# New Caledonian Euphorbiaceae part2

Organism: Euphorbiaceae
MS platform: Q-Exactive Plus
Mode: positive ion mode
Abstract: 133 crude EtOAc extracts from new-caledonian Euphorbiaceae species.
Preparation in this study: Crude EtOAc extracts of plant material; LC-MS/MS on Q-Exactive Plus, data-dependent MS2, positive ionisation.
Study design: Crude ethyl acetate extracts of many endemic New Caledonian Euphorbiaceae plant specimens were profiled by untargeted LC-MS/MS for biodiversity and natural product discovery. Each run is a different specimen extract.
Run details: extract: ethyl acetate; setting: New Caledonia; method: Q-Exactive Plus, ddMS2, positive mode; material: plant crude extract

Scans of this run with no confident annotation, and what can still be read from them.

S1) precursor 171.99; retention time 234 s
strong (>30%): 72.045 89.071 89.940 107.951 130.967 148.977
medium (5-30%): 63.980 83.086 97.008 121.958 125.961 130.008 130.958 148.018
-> Likely inorganic or metal-containing ion.

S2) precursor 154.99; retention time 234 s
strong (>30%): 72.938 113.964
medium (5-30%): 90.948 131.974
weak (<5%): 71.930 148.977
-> Likely inorganic or metal-containing ion.

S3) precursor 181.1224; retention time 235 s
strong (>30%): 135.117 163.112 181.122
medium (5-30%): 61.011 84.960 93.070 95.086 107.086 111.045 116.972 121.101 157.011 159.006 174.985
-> Small ions: 163.112 C11H15O+, 135.117 C10H15+, 111.045 C6H7O2+, 107.086 C8H11+, 95.086 C7H11+, 93.070 C7H9+.

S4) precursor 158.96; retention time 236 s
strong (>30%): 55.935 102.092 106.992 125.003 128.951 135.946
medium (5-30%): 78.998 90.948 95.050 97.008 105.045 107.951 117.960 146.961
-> Reads as calcium adduct ion (CaC4H2NO2Na+).

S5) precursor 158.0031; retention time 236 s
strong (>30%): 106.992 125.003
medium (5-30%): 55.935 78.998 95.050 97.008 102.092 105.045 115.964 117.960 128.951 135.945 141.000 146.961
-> Unassigned.

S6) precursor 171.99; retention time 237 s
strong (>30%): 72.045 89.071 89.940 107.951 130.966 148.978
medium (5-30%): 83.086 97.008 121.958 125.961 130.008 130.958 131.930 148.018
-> Likely inorganic or metal-containing ion.

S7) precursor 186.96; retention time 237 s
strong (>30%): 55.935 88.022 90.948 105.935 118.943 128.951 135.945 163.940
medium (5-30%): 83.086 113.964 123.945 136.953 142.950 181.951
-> Likely inorganic or metal-containing ion.

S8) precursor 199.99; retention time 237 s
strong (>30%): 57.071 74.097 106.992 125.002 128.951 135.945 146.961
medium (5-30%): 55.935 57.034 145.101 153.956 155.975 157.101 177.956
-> Reads as iron adduct ion (FeC4H13O3Cl+).

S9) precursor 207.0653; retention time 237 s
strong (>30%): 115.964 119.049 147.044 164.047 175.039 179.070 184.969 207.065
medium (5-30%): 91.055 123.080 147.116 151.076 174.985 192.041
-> Small ions: 91.055 C7H7+. Often a marker: 91.055 (benzyl or tropylium); isomers are possible.

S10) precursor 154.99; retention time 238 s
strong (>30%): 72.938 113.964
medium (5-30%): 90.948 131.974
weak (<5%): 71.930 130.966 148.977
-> Likely inorganic or metal-containing ion.

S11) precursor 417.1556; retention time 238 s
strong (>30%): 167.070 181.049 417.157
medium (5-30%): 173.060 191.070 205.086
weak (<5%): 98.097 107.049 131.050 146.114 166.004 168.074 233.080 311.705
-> Unassigned.

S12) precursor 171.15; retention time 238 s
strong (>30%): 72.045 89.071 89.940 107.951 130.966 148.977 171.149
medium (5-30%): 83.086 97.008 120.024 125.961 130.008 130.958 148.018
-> Small ions: 89.071 C3H9N2O+, 83.086 C6H11+, 72.045 C3H6NO+.

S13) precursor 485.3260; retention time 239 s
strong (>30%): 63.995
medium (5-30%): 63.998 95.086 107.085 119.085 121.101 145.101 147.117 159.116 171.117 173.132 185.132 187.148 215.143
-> Small ions: 171.117 C13H15+, 147.117 C11H15+, 145.101 C11H13+, 119.085 C9H11+, 107.085 C8H11+, 95.086 C7H11+.

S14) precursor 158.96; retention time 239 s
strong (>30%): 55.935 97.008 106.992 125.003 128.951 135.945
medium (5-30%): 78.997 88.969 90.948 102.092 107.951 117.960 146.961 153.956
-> Reads as calcium adduct ion (CaC4H2NO2Na+).

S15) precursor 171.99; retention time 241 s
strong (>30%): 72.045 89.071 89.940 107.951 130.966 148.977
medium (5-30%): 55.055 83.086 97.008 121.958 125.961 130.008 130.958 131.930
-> Likely inorganic or metal-containing ion.

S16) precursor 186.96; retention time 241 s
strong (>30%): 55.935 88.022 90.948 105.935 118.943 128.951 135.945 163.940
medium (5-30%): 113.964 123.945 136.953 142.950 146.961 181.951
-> Likely inorganic or metal-containing ion.

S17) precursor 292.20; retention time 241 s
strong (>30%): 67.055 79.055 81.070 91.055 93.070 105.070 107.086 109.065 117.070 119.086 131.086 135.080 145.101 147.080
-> Tentative composition C18H27O3+. The selected precursor is its M+1 isotope peak.

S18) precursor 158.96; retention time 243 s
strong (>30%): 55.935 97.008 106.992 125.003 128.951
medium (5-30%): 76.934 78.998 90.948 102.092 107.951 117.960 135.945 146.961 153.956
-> Reads as calcium adduct ion (CaC4H2NO2Na+).

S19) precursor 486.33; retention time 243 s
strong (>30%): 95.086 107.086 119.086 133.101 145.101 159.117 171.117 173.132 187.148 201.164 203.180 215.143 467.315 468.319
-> Likely formula C30H44O5 ([M+H]+, ion C30H45O5+). The selected precursor is its M+1 isotope peak.

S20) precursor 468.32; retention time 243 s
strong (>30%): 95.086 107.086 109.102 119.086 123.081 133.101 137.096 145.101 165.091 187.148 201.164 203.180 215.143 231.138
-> Tentative composition C30H43O4+. The selected precursor is its M+1 isotope peak.

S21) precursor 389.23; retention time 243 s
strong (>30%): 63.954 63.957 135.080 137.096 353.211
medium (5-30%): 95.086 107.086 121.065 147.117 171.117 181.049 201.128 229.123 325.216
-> Small ions: 171.117 C13H15+, 147.117 C11H15+, 135.080 C9H11O+, 121.065 C8H9O+, 107.086 C8H11+, 95.086 C7H11+.

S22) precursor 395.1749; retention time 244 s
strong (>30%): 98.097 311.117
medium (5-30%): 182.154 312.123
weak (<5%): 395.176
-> Small ions: 98.097 C6H12N+.

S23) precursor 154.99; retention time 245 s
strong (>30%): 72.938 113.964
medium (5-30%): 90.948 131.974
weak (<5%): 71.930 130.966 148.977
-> Likely inorganic or metal-containing ion.

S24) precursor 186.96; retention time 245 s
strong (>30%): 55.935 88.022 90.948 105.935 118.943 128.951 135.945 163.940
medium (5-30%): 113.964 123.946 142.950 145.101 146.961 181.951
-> Likely inorganic or metal-containing ion.

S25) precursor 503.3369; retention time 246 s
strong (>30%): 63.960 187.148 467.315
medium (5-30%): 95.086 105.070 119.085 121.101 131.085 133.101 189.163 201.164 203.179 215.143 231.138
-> Small ions: 131.085 C10H11+, 119.085 C9H11+, 105.070 C8H9+, 95.086 C7H11+.

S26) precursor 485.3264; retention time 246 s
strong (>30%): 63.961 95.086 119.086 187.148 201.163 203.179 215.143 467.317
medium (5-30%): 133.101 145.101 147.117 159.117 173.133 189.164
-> Small ions: 173.133 C13H17+, 159.117 C12H15+, 147.117 C11H15+, 145.101 C11H13+, 119.086 C9H11+, 95.086 C7H11+.

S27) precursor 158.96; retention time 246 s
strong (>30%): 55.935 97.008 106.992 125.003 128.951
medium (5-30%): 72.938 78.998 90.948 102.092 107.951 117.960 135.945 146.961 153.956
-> Reads as calcium adduct ion (CaC4H2NO2Na+).

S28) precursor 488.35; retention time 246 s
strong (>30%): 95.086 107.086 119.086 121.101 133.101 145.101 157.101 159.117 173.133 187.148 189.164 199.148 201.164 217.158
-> Small ions: 173.133 C13H17+, 159.117 C12H15+, 157.101 C12H13+, 145.101 C11H13+, 119.086 C9H11+, 107.086 C8H11+, 95.086 C7H11+.

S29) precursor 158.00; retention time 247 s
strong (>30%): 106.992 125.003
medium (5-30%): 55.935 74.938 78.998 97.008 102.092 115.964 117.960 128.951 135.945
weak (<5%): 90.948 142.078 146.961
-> Likely inorganic or metal-containing ion. This scan alone may not settle the call.
